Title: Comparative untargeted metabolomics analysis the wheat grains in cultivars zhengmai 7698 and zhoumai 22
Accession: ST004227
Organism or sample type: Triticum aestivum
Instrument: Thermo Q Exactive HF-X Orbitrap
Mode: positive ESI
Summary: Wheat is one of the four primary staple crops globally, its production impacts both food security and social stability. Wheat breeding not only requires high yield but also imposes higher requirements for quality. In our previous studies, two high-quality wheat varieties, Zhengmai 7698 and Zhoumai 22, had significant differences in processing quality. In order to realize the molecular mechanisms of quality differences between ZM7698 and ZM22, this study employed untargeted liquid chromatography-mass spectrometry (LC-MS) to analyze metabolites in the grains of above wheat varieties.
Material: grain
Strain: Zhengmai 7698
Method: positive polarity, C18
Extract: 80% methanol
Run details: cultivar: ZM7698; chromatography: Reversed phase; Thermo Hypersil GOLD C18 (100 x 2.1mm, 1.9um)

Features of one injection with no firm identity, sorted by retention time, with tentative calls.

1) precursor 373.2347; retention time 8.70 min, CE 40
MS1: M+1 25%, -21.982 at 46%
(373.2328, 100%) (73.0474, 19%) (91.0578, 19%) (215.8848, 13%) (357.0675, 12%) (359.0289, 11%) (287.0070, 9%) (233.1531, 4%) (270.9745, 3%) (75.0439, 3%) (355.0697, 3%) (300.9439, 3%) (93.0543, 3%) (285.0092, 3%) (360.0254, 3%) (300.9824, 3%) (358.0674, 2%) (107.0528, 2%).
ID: Likely calcium adduct ion: CaC15H38N2O4Na+. Estimated probability 0.82.

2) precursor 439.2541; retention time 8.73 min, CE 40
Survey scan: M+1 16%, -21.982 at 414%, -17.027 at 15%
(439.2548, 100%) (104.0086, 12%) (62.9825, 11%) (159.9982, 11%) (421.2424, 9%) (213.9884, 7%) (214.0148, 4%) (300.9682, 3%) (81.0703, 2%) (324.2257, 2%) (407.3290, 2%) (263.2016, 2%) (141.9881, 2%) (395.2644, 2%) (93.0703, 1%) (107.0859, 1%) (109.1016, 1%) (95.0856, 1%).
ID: Mass differences fit CO2 to 395.2644. By mass alone: 109.1016 C8H13+, 107.0859 C8H11+, 95.0856 C7H11+, 93.0703 C7H9+, 81.0703 C6H9+.

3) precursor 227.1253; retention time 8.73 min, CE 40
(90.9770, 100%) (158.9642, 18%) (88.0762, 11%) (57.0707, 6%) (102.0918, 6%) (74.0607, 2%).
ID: By mass alone: 102.0918 C5H12NO+, 88.0762 C4H10NO+, 57.0707 C4H9+. The spectrum may be mixed.

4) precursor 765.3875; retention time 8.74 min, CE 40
(765.3855, 100%)[C34H62NaO17+ precursor] (603.3339, 66%)[C28H52NaO12+] (457.2335, 37%) (458.2346, 36%) (459.2468, 36%)[C19H39O12+] (460.2527, 36%) (365.1051, 23%)[C12H22NaO11+] (300.9426, 15%) (203.0533, 13%)[C6H12NaO6+] (709.8988, 12%) (300.9848, 12%) (195.0026, 9%) (184.0740, 8%)[C9H12O4+•] (120.9660, 7%) (339.2902, 7%)[C21H39O3+] (69.0705, 6%)[C5H9+] (81.0704, 5%)[C6H9+] (95.0855, 5%)[C7H11+].
ID: Best ion formula, uncertain: C34H62NaO17+. Estimated probability 0.68. The spectrum may be mixed.

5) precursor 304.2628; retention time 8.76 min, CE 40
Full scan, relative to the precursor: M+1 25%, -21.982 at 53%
(304.2631, 100%)[C20H34NO+ precursor] (98.0605, 10%)[C5H8NO+] (67.0549, 9%)[C5H7+] (81.0704, 7%)[C6H9+] (95.0861, 5%)[C7H11+] (216.9986, 4%) (90.9771, 4%) (93.0704, 4%)[C7H9+] (55.0550, 4%)[C4H7+] (69.0707, 3%)[C5H9+] (79.0549, 3%)[C6H7+] (109.1015, 2%)[C8H13+] (91.0546, 2%)[C7H7+] (107.0856, 2%)[C8H11+] (85.0525, 2%) (121.1010, 1%)[C9H13+] (300.9625, 1%) (112.0761, 1%)[C6H10NO+].
ID: Best ion formula, uncertain: C20H34NO+. Estimated probability 0.59.
Chance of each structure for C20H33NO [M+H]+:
CCC=CCC=CCC=CCCCCCCCC1=NCCO1 (in silico) (12%)
other (88%)

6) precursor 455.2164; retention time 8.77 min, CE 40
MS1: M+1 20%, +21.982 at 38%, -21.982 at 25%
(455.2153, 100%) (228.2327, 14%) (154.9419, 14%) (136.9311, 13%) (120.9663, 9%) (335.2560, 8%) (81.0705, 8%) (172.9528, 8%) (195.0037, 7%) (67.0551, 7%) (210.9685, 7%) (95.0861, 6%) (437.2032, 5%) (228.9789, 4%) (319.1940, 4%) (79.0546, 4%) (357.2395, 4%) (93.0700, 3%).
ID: Mass differences fit H3PO4 to 357.2395. By mass alone: 95.0861 C7H11+, 93.0700 C7H9+, 81.0705 C6H9+, 79.0546 C6H7+, 67.0551 C5H7+.

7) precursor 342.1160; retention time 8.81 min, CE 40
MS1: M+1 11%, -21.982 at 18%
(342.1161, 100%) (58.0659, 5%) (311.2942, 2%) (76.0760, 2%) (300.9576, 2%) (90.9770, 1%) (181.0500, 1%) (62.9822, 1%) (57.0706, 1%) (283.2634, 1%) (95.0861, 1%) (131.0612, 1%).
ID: By mass alone: 131.0612 C8H7N2+, 95.0861 C7H11+, 76.0760 C3H10NO+, 58.0659 C3H8N+, 57.0706 C4H9+.

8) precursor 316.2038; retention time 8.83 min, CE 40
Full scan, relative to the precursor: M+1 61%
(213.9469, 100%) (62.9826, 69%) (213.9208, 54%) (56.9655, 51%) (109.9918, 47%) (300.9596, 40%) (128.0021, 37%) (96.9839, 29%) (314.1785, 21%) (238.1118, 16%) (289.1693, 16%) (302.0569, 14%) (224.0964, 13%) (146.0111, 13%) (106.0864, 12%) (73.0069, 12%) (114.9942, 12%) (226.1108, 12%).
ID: By mass alone: 106.0864 C4H12NO2+.

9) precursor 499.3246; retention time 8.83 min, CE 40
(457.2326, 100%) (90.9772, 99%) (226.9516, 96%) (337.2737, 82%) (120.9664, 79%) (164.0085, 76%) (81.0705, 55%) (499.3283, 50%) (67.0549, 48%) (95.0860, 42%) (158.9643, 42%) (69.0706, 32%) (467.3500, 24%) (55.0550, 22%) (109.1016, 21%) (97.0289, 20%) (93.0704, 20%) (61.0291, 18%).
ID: Mass differences fit C6H10O5 to 337.2737. By mass alone: 109.1016 C8H13+, 97.0289 C5H5O2+, 95.0860 C7H11+, 93.0704 C7H9+, 81.0705 C6H9+, 69.0706 C5H9+, 67.0549 C5H7+, 61.0291 C2H5O2+, 55.0550 C4H7+. The spectrum may be mixed.

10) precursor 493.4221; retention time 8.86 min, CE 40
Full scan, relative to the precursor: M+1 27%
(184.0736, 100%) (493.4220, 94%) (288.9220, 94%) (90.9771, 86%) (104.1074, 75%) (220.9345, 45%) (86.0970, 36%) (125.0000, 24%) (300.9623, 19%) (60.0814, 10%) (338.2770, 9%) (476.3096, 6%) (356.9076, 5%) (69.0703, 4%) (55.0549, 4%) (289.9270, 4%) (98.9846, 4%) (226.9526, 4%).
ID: By mass alone: 104.1074 C5H14NO+, 86.0970 C5H12N+, 60.0814 C3H10N+. Commonly read as 104.1074 (choline), though other structures fit.

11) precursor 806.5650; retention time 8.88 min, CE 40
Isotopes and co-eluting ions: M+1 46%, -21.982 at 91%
(146.9817, 100%)[C2H5NaO4P+] (806.5654, 69%)[C44H82NNaO8P+ precursor] (86.0969, 68%)[C5H12N+] (623.5003, 58%) (747.4921, 54%)[C41H73NaO8P+] (67.0549, 27%)[C5H7+] (81.0705, 26%)[C6H9+] (95.0860, 23%)[C7H11+] (69.0706, 13%)[C5H9+] (71.0736, 13%) (93.0706, 11%)[C7H9+] (79.0548, 11%)[C6H7+] (601.5163, 9%)[C37H70NaO4+] (109.1012, 8%)[C8H13+] (300.9467, 8%) (624.5050, 8%) (121.1013, 7%)[C9H13+] (748.4955, 7%).
ID: Best ion formula, uncertain: C44H82NNaO8P+. Likely class: Glycerophospholipids. Estimated probability 0.88.

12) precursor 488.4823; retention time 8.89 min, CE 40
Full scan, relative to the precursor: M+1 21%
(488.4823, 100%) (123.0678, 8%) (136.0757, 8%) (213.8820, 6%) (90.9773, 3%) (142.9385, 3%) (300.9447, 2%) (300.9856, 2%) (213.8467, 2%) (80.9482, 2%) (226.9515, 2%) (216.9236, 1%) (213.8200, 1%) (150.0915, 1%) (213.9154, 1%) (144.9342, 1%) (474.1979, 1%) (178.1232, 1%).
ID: Best ion formula, uncertain: C33H62NO+.

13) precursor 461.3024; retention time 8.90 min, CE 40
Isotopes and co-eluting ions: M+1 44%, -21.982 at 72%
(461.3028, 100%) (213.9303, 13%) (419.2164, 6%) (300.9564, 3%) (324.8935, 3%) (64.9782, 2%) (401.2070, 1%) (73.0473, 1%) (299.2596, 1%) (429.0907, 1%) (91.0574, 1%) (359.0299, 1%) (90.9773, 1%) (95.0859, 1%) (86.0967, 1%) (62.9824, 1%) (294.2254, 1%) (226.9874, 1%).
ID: By mass alone: 95.0859 C7H11+, 86.0967 C5H12N+.

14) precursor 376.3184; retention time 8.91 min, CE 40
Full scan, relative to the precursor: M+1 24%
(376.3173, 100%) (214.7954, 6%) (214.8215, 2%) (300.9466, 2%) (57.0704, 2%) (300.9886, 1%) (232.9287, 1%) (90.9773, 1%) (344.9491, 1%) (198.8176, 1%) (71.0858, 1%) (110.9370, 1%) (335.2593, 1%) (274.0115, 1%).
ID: By mass alone: 71.0858 C5H11+, 57.0704 C4H9+.

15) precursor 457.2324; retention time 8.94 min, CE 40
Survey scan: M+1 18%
(457.2321, 100%)[C21H39NaO7P+ precursor] (81.0704, 6%)[C6H9+] (337.2740, 6%) (120.9663, 6%) (195.0035, 6%)[C3H9NaO6P+] (67.0549, 5%)[C5H7+] (95.0859, 5%)[C7H11+] (439.2215, 4%)[C21H37NaO6P+] (69.0705, 4%)[C5H9+] (146.9818, 3%)[C2H5NaO4P+] (214.0027, 3%) (55.0550, 3%)[C4H7+] (93.0703, 2%)[C7H9+] (109.1014, 2%)[C8H13+] (83.0861, 2%)[C6H11+] (121.1015, 1%)[C9H13+] (107.0858, 1%)[C8H11+] (176.9930, 1%)[C3H7NaO5P+].
ID: Likely the lipid LPA 18:2 (C21H39O7P, [M+Na]+). Estimated probability 0.90.

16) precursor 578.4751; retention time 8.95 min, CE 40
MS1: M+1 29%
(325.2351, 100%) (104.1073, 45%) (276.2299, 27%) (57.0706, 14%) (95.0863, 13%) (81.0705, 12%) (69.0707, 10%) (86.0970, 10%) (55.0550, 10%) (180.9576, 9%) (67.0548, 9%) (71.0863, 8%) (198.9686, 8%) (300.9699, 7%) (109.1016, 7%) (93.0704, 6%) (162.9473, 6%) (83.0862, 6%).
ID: By mass alone: 109.1016 C8H13+, 104.1073 C5H14NO+, 95.0863 C7H11+, 93.0704 C7H9+, 86.0970 C5H12N+, 83.0862 C6H11+, 81.0705 C6H9+, 71.0863 C5H11+, 69.0707 C5H9+, 67.0548 C5H7+, 57.0706 C4H9+, 55.0550 C4H7+. Commonly read as 104.1073 (choline), though other structures fit.

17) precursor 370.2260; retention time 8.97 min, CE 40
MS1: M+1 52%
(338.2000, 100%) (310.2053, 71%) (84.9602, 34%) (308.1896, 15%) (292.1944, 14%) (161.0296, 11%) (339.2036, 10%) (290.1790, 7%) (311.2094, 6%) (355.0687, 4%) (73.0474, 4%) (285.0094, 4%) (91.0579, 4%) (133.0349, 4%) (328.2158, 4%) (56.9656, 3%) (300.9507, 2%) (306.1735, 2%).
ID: Mass differences fit CH4O to 338.2000, C2H4O2 to 310.2053.

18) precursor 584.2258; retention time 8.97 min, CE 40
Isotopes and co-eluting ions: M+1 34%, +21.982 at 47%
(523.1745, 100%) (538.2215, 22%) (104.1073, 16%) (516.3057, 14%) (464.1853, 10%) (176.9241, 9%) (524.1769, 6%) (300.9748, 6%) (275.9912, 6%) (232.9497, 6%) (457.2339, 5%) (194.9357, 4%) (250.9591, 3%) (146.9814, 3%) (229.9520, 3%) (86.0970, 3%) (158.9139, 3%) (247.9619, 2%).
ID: Mass differences fit CH2O2 to 538.2215. By mass alone: 104.1073 C5H14NO+. Commonly read as 104.1073 (choline), though other structures fit.

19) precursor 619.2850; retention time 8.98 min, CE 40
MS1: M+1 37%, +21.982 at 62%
(283.0190, 100%)[C6H13NaO9P+] (499.3605, 26%) (337.2736, 23%) (81.0705, 12%)[C6H9+] (67.0549, 11%)[C5H7+] (95.0860, 11%)[C7H11+] (69.0704, 8%)[C5H9+] (142.9384, 7%) (203.0536, 6%)[C6H12NaO6+] (55.0551, 6%)[C4H7+] (300.9747, 5%) (109.1018, 5%)[C8H13+] (79.0549, 4%)[C6H7+] (83.0860, 4%)[C6H11+] (239.0875, 4%) (265.0092, 4%) (539.3550, 3%) (93.0704, 3%).
ID: Likely the lipid LPI 18:2 (C27H49O12P, [M+Na]+). Estimated probability 0.87.

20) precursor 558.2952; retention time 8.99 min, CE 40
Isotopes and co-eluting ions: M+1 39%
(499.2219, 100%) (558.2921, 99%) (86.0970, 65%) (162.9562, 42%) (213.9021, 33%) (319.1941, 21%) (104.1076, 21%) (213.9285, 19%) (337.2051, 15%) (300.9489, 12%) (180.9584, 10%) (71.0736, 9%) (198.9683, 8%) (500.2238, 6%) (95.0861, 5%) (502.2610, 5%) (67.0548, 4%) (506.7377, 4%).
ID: Mass differences fit C3H9N to 499.2219. By mass alone: 104.1076 C5H14NO+, 95.0861 C7H11+, 86.0970 C5H12N+. Commonly read as 104.1076 (choline), 86.0970 (leucine or isoleucine immonium), though other structures fit.

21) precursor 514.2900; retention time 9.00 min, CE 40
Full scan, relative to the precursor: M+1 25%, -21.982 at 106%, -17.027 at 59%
(457.2324, 100%)[C21H39NaO7P+] (439.2219, 31%)[C21H37NaO6P+] (514.2886, 19%)[C24H46NNaO7P+ precursor] (337.2736, 11%) (195.0033, 9%)[C3H9NaO6P+] (215.1140, 9%) (120.9664, 9%) (81.0706, 6%)[C6H9+] (458.2329, 5%) (95.0858, 5%)[C7H11+] (67.0550, 5%)[C5H7+] (176.9923, 4%) (69.0704, 3%) (93.0701, 3%) (377.2648, 2%) (55.0549, 2%).
ID: C24H46NNaO7P+; most likely C24H46NO7P as [M+Na]+. No structure assigned. Likely class: Glycerophospholipids. Estimated probability 0.89.
Chance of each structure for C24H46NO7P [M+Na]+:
CCCCCC=CCC=CCCCCCCCC(=O)OCC(O)COP(=O)(O)OCCNC (in silico) (19%)
CCCCCC=CCC=CCCCCCCCC(=O)OC(CO)COP(=O)(O)OCCNC (in silico) (3%)
other (78%)

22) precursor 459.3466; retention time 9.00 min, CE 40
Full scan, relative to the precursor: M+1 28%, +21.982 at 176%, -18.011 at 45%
(459.3500, 100%)[C29H47O4+ precursor] (214.2474, 91%) (81.0706, 76%)[C6H9+] (95.0860, 64%)[C7H11+] (109.1014, 58%)[C8H13+] (67.0549, 45%)[C5H7+] (214.2211, 45%) (93.0701, 38%)[C7H9+] (339.2798, 37%) (107.0857, 35%)[C8H11+] (55.0549, 34%)[C4H7+] (69.0703, 33%)[C5H9+] (133.1011, 31%)[C10H13+] (300.9709, 30%) (105.0699, 30%)[C8H9+] (120.9658, 30%) (385.1666, 28%) (159.1171, 28%)[C12H15+].
ID: Best ion formula, uncertain: C29H47O4+. Estimated probability 0.59.

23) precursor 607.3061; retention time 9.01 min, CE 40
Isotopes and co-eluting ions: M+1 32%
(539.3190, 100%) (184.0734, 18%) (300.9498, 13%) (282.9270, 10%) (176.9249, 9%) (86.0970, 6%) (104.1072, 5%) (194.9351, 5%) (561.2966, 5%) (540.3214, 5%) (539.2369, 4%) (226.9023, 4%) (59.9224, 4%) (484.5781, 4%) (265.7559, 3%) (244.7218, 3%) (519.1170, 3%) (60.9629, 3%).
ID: By mass alone: 104.1072 C5H14NO+, 86.0970 C5H12N+.

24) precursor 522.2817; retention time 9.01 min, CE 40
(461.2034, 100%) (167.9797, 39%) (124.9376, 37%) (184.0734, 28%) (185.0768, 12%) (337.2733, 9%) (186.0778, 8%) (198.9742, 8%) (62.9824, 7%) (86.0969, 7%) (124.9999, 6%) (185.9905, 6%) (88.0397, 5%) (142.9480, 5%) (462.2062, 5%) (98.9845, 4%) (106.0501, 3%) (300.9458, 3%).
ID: Best ion formula, uncertain: C24H45NO9P+. This ion alone may not settle the call. Much of the strong signal is not assigned to this ion. The spectrum may be mixed.

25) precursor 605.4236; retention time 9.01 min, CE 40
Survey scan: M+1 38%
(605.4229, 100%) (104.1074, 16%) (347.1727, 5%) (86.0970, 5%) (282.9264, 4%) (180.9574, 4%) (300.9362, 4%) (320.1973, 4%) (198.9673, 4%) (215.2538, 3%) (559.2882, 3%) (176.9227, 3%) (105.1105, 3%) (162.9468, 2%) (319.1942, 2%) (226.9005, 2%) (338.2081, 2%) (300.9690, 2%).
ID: By mass alone: 104.1074 C5H14NO+, 86.0970 C5H12N+. Commonly read as 104.1074 (choline), 86.0970 (leucine or isoleucine immonium), though other structures fit.
